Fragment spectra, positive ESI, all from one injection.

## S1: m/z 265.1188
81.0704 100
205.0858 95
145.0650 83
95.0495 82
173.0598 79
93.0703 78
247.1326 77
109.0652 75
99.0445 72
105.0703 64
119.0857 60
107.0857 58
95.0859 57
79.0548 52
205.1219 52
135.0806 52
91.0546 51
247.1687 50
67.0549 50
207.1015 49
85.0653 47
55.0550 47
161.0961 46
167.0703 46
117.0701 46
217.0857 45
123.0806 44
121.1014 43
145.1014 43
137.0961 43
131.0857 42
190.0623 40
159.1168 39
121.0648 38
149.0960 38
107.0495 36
Likely Phenylacetylglutamine, NC(=O)CCC(NC(=O)Cc1ccccc1)C(=O)O (C13H16N2O4, [M+H]+). Class: Carboxylic acids and derivatives. A better scan would help confirm this. (p = 0.75). RT = 4.8 min.
Candidates for C13H16N2O4 [M+H]+, with the chance of each: Phenylacetylglutamine, NC(=O)CCC(NC(=O)Cc1ccccc1)C(=O)O (0.75); not listed (0.25)

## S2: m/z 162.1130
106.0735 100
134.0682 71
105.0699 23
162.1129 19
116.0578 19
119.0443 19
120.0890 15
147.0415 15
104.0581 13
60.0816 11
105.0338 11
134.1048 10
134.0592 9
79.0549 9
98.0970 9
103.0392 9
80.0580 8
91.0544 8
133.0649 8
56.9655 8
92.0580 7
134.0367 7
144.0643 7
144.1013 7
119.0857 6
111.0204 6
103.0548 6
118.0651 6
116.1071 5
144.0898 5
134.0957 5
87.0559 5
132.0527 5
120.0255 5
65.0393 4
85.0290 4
Ion formula C7H16NO3+; adduct and structure open. A better scan would help confirm this. Some main peaks are unassigned, so the spectrum may be mixed. RT = 4.8 min

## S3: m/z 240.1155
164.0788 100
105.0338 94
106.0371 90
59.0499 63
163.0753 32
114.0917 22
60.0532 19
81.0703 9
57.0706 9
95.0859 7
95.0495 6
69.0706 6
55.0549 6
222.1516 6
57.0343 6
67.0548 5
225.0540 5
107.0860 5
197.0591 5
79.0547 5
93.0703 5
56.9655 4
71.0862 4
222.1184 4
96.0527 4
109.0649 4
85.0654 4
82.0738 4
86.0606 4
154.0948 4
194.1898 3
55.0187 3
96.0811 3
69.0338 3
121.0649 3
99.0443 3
Fragments with one fitting formula: 95.0859 C7H11+, 81.0703 C6H9+, 69.0706 C5H9+, 67.0548 C5H7+, 59.0499 C3H7O+, 57.0706 C4H9+, 57.0343 C3H5O+, 55.0549 C4H7+. RT = 4.8 min

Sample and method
Source given for the study: chemicals
Instrument: Q Exactive Plus
Setting: Bench surface
Time: 10080 min
Material: carnitine
Dose: 50 uM
Title: Swabbing Project Massive Documents data
Keywords: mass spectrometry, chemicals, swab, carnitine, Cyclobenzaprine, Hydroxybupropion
